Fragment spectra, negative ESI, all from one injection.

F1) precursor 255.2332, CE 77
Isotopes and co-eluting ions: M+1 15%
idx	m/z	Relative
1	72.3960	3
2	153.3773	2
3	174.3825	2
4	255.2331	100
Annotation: Composition C16H31O2-; not identified further. This scan alone may not settle the call. Observed at 0.1 min.

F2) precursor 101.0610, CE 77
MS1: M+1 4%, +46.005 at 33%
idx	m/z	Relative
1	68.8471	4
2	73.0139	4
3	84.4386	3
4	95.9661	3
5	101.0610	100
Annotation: Composition C5H9O2-; not identified further. This scan alone may not settle the call. Observed at 0.1 min.

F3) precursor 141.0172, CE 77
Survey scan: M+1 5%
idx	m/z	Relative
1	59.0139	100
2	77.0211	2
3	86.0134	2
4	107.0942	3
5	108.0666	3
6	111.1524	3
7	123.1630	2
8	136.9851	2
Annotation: Ion formula probably C4H6NaO4-. This ion alone may not settle the call. Observed at 0.1 min.
Peak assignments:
  59.0139 C2H3O2-

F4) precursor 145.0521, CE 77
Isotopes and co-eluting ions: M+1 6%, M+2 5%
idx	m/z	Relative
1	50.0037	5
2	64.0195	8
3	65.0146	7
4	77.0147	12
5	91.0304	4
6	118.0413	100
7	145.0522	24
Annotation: Ion C7H5N4-, likely [M-H]- of C7H6N4; structure open. This scan alone may not settle the call. Observed at 0.1 min.
Peak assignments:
  50.0037 C3N-
  64.0195 C4H2N-
  65.0146 C3HN2-
  77.0147 C4HN2-
  91.0304 C5H3N2-
  118.0413 C6H4N3-
  145.0522 C7H5N4- precursor

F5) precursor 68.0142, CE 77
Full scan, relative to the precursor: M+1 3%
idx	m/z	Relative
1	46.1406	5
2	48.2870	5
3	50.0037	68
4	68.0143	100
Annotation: Ion C3H2NO-, likely [M-H]- of C3H3NO; structure open. This scan alone may not settle the call. Observed at 0.1 min.
Peak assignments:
  50.0037 C3N-
  68.0143 C3H2NO- precursor

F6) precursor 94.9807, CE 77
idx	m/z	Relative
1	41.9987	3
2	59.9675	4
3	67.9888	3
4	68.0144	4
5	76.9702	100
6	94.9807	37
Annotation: Composition CH3O3S-; not identified further. This scan alone may not settle the call. Observed at 0.1 min.
Peak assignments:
  76.9702 CHO2S-
  94.9807 CH3O3S- precursor
Chance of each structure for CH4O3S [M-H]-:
  Methanesulfonic acid, CS(=O)(=O)O 0.26
  C=S(=O)(O)O 0.04
  hydroxymethanesulfinic acid, O=S(O)CO 0.03
  something else 0.67

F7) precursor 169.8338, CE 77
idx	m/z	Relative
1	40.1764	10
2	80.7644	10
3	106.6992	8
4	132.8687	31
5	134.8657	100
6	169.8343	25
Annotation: Likely inorganic or metal-containing ion. This scan alone may not settle the call. Observed at 0.1 min.

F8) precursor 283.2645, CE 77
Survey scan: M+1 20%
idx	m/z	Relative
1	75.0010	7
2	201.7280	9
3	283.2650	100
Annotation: Composition C18H35O2-; not identified further. This scan alone may not settle the call. Observed at 0.1 min.

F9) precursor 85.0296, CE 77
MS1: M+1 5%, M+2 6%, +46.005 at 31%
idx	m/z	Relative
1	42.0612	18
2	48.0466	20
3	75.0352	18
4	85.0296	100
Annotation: Composition C4H5O2-; not identified further. Observed at 0.1 min.

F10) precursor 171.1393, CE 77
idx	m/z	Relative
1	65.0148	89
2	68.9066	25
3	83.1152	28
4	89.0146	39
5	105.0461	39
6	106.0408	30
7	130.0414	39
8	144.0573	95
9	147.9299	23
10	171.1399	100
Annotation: Ion C10H19O2-, likely [M-H]- of C10H20O2; structure open. Much of the strong signal is not assigned to this ion. The spectrum may be mixed. Observed at 0.1 min.

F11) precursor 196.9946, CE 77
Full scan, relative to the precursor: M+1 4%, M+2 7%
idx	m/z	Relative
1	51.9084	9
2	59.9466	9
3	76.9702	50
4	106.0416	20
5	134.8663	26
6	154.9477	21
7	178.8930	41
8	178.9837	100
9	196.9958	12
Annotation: Likely inorganic or metal-containing ion. This scan alone may not settle the call. Observed at 0.1 min.

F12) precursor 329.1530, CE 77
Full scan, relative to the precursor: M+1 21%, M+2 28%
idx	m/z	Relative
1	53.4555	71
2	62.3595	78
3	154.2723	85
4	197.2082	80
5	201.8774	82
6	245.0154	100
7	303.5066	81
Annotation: Composition C17H26ClO4-; not identified further. This ion alone may not settle the call. Much of the strong signal is not assigned to this ion. Observed at 0.1 min.

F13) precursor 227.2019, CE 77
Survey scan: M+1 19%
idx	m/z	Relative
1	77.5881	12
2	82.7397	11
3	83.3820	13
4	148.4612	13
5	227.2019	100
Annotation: Composition C14H27O2-; not identified further. This scan alone may not settle the call. Observed at 0.1 min.

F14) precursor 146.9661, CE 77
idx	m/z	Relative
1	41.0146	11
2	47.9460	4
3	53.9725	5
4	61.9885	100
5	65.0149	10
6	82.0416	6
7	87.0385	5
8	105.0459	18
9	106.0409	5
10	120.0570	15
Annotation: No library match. Formula: undetermined. The spectrum may be mixed. Observed at 0.1 min.

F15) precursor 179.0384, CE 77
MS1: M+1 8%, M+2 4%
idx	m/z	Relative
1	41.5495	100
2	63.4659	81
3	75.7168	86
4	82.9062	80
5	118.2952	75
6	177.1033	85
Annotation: Ion formula probably C6H11O4S-. This scan alone may not settle the call. Much of the strong signal is not assigned to this ion. Observed at 0.1 min.

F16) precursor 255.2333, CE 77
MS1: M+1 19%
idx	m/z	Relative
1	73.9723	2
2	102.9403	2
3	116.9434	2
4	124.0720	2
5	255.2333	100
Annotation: Ion formula probably C16H31O2-. Observed at 0.2 min.

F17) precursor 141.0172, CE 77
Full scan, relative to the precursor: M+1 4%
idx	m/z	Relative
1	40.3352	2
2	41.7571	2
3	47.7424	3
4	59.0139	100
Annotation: Ion formula probably C4H6NaO4-. This ion alone may not settle the call. Observed at 0.2 min.
Peak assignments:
  59.0139 C2H3O2-

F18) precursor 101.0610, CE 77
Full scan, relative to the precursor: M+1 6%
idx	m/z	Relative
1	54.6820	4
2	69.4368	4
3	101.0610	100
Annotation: Composition C5H9O2-; not identified further. This scan alone may not settle the call. Observed at 0.2 min.

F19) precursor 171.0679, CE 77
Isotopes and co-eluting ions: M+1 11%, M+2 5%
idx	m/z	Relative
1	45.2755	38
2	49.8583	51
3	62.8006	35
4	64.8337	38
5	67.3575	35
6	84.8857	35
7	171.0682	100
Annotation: Composition C9H7N4-; not identified further. This scan alone may not settle the call. Observed at 0.2 min.

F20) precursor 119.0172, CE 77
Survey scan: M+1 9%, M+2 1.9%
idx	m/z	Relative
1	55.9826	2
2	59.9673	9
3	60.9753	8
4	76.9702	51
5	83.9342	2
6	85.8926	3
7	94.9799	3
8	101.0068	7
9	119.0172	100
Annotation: Ion formula probably C4H7O2S-. Likely class: Sulfonyls. Observed at 0.2 min.
Peak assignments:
  60.9753 CHOS-
  76.9702 CHO2S-
  101.0068 C4H5OS-
  119.0172 C4H7O2S- precursor

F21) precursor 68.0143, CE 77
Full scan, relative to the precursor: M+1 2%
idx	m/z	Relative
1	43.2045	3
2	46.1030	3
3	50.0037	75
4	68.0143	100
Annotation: Ion C3H2NO-, likely [M-H]- of C3H3NO; structure open. This scan alone may not settle the call. Observed at 0.2 min.
Peak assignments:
  50.0037 C3N-
  68.0143 C3H2NO- precursor

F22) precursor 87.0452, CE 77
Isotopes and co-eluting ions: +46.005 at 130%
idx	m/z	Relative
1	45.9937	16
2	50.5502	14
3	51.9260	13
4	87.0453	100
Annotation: Ion formula probably C4H7O2-. This scan alone may not settle the call. Observed at 0.2 min.

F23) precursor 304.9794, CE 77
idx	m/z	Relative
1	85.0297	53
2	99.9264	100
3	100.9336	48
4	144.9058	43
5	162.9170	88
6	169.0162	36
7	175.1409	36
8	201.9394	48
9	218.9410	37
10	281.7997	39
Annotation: Likely inorganic or metal-containing ion. Observed at 0.2 min.

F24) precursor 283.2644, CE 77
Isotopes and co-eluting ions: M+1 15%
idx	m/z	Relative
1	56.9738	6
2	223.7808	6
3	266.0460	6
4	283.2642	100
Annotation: Composition C18H35O2-; not identified further. Observed at 0.2 min.

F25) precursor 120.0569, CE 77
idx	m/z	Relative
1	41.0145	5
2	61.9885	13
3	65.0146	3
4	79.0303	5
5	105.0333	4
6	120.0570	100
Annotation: Composition C6H6N3-; not identified further. The spectrum may be mixed. Observed at 0.2 min.
Peak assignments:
  65.0146 C3HN2-
  79.0303 C4H3N2-
  105.0333 C5H3N3-•
  120.0570 C6H6N3- precursor

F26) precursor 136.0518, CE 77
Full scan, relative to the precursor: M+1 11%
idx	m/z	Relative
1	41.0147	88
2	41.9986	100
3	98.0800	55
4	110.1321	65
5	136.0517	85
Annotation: Ion C6H6N3O-, likely [M-H]- of C6H7N3O; structure open. Observed at 0.2 min.
Peak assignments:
  41.9986 CNO-
  136.0517 C6H6N3O- precursor
Chance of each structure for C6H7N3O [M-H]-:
  isoniazid, NNC(=O)c1ccncc1 0.48
  3,5,6,7a-tetrahydropyrrolo[3,4-d]pyrimidin-7-one, O=C1NCC2=CNC=NC12 0.07
  6-methylidene-1H-pyridazine-3-carboxamide, C=C1C=CC(C(N)=O)=NN1 0.04
  something else 0.41

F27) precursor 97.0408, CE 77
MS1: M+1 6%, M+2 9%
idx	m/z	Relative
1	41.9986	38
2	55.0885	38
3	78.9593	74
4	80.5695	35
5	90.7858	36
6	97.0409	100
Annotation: Ion formula probably C4H5N2O-. Much of the strong signal is not assigned to this ion. Observed at 0.2 min.

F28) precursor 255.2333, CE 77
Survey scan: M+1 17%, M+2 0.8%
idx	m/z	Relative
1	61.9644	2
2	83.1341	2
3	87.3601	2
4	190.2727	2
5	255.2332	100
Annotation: Composition C16H31O2-; not identified further. This scan alone may not settle the call. Observed at 0.2 min.

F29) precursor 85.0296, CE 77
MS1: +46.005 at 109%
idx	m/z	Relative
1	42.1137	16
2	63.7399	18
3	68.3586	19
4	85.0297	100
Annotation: Ion formula probably C4H5O2-. This scan alone may not settle the call. Observed at 0.2 min.

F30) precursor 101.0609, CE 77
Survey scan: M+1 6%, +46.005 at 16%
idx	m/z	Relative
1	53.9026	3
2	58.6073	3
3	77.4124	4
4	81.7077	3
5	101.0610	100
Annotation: Ion formula probably C5H9O2-. This scan alone may not settle the call. Observed at 0.2 min.

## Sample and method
Sample origin: Escherichia coli
Instrument: Thermo Orbitrap Exploris 240
Run details: dose: 4x MIC; time: 4 h; strain: clinical isolate; material: bacterial cell pellet
Study: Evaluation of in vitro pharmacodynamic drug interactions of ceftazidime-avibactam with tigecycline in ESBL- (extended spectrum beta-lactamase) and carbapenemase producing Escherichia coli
